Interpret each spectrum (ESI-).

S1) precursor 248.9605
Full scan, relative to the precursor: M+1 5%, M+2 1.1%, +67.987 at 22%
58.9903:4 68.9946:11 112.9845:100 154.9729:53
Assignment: Likely inorganic or metal-containing ion. Retention time: 9.8 min.

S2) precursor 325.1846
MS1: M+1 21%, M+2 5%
69.0987:1 151.9301:1 183.0116:12[C8H7O3S-] 184.0204:1 197.0263:1[C9H9O3S-] 276.3320:1 325.1846:100[C18H29O3S- (precursor)]
Assignment: Tentatively 4-dodecan-6-ylbenzenesulfonic acid, CCCCCCC(CCCCC)c1ccc(S(=O)(=O)O)cc1 or a related isomer (C18H30O3S, [M-H]-). Likely class: Benzene and substituted derivatives. Retention time: 9.7 min.
Structure candidates for C18H30O3S [M-H]-, most likely first: 4-dodecan-3-ylbenzenesulfonic acid, CCCCCCCCCC(CC)c1ccc(S(=O)(=O)O)cc1 0.30 | 4-dodecan-2-ylbenzenesulfonic acid, CCCCCCCCCCC(C)c1ccc(S(=O)(=O)O)cc1 0.09 | 4-dodecan-6-ylbenzenesulfonic acid, CCCCCCC(CCCCC)c1ccc(S(=O)(=O)O)cc1 0.03 | 4-(4,6,8-trimethylnonan-3-yl)benzenesulfonic acid, CCC(c1ccc(S(=O)(=O)O)cc1)C(C)CC(C)CC(C)C 0.03 | not listed 0.55

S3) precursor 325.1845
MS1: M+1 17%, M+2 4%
183.0114:13[C8H7O3S-] 184.0184:1 205.8149:1 325.1845:100[C18H29O3S- (precursor)]
Assignment: C18H29O3S-; most likely C18H30O3S as [M-H]-. No structure assigned. Likely class: Benzene and substituted derivatives. This scan alone may not settle the call. Retention time: 9.3 min.
Structure candidates for C18H30O3S [M-H]-, most likely first: Dodecylbenzenesulfonic acid, CCCCCCCCCCCCc1ccc(S(=O)(=O)O)cc1 0.30 | 4-dodecan-3-ylbenzenesulfonic acid, CCCCCCCCCC(CC)c1ccc(S(=O)(=O)O)cc1 0.16 | 2-dodecylbenzenesulfonic acid, CCCCCCCCCCCCc1ccccc1S(=O)(=O)O 0.10 | not listed 0.44

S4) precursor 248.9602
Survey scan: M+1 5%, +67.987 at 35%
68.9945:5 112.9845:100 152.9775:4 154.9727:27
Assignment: Likely inorganic or metal-containing ion. This scan alone may not settle the call. Retention time: 9.3 min.

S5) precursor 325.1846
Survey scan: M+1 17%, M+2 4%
51.9648:1 129.1174:1 161.1167:1[C8H17O3-] 183.0116:12[C8H7O3S-] 325.1842:100[C18H29O3S- (precursor)]
Assignment: C18H29O3S-; most likely C18H30O3S as [M-H]-. No structure assigned. Likely class: Benzene and substituted derivatives. This scan alone may not settle the call. Retention time: 9.2 min.
Structure candidates for C18H30O3S [M-H]-, most likely first: Dodecylbenzenesulfonic acid, CCCCCCCCCCCCc1ccc(S(=O)(=O)O)cc1 0.29 | 4-dodecan-3-ylbenzenesulfonic acid, CCCCCCCCCC(CC)c1ccc(S(=O)(=O)O)cc1 0.09 | 2-dodecylbenzenesulfonic acid, CCCCCCCCCCCCc1ccccc1S(=O)(=O)O 0.04 | not listed 0.58

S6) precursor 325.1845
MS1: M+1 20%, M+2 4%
133.8802:1 183.0116:13[C8H7O3S-] 184.0192:1 325.1845:100[C18H29O3S- (precursor)]
Assignment: C18H29O3S-; most likely C18H30O3S as [M-H]-. No structure assigned. Likely class: Benzene and substituted derivatives. Retention time: 10.0 min.
Structure candidates for C18H30O3S [M-H]-, most likely first: Dodecylbenzenesulfonic acid, CCCCCCCCCCCCc1ccc(S(=O)(=O)O)cc1 0.30 | 4-dodecan-3-ylbenzenesulfonic acid, CCCCCCCCCC(CC)c1ccc(S(=O)(=O)O)cc1 0.10 | not listed 0.60

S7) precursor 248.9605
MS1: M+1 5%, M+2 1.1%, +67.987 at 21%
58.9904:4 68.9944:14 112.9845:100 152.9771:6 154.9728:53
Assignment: Likely inorganic or metal-containing ion. Retention time: 9.1 min.

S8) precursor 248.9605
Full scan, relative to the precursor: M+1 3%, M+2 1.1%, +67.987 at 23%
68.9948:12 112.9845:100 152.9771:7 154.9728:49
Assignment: Likely inorganic or metal-containing ion. Retention time: 10.0 min.

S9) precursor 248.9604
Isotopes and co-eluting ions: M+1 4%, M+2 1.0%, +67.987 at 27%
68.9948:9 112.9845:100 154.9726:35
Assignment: Likely inorganic or metal-containing ion. Retention time: 9.5 min.

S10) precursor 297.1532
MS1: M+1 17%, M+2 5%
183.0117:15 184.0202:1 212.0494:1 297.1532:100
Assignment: Likely metal adduct ion. Retention time: 9.5 min.

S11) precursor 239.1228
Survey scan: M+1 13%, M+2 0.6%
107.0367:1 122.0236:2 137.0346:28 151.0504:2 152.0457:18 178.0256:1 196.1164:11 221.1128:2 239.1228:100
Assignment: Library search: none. No confident formula. Neutral losses: HNCO to 196.1164. Retention time: 9.7 min.

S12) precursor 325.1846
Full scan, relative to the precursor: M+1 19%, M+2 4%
168.1084:1 183.0115:10[C8H7O3S-] 197.0283:1 325.1844:100[C18H29O3S- (precursor)]
Assignment: Likely Dodecylbenzenesulfonic acid, CCCCCCCCCCCCc1ccc(S(=O)(=O)O)cc1 or a close isomer (C18H30O3S, [M-H]-). Likely class: Benzene and substituted derivatives. This scan alone may not settle the call. Retention time: 9.5 min.
Structure candidates for C18H30O3S [M-H]-, most likely first: Dodecylbenzenesulfonic acid, CCCCCCCCCCCCc1ccc(S(=O)(=O)O)cc1 0.46 | 4-dodecan-3-ylbenzenesulfonic acid, CCCCCCCCCC(CC)c1ccc(S(=O)(=O)O)cc1 0.07 | not listed 0.47

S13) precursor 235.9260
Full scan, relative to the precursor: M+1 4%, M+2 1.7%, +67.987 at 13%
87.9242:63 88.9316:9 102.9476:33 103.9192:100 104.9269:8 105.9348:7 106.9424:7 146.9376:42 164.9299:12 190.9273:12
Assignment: Likely inorganic or metal-containing ion. Retention time: 10.0 min.

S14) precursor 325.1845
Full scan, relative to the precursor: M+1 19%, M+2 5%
51.0061:1 61.0330:1 81.1142:1 135.9583:1 183.0114:13[C8H7O3S-] 325.1844:100[C18H29O3S- (precursor)]
Assignment: C18H29O3S-; most likely C18H30O3S as [M-H]-. No structure assigned. Likely class: Benzene and substituted derivatives. This scan alone may not settle the call. Retention time: 9.0 min.
Structure candidates for C18H30O3S [M-H]-, most likely first: Dodecylbenzenesulfonic acid, CCCCCCCCCCCCc1ccc(S(=O)(=O)O)cc1 0.29 | 4-dodecan-3-ylbenzenesulfonic acid, CCCCCCCCCC(CC)c1ccc(S(=O)(=O)O)cc1 0.09 | 2-dodecylbenzenesulfonic acid, CCCCCCCCCCCCc1ccccc1S(=O)(=O)O 0.04 | not listed 0.58

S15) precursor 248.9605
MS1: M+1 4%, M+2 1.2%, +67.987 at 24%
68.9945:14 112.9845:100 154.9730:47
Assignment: Likely inorganic or metal-containing ion. Retention time: 9.7 min.

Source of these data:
Species: Homo sapiens
Acquired on: Thermo Q Exactive HF hybrid Orbitrap
Study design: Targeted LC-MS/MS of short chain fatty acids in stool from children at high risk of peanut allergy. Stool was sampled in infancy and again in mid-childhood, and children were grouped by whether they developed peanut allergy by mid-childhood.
Sample metadata: clinical group: no peanut allergy; time: infancy; method: reversed phase C18, negative mode, targeted PRM, derivatized SCFA; material: stool; chromatography: Reversed phase; Acquity BEH C18 (150 x 2mm, 1.7um)
Study: Stool short chain fatty acid (SCFA) levels in peanut allergy
Accession: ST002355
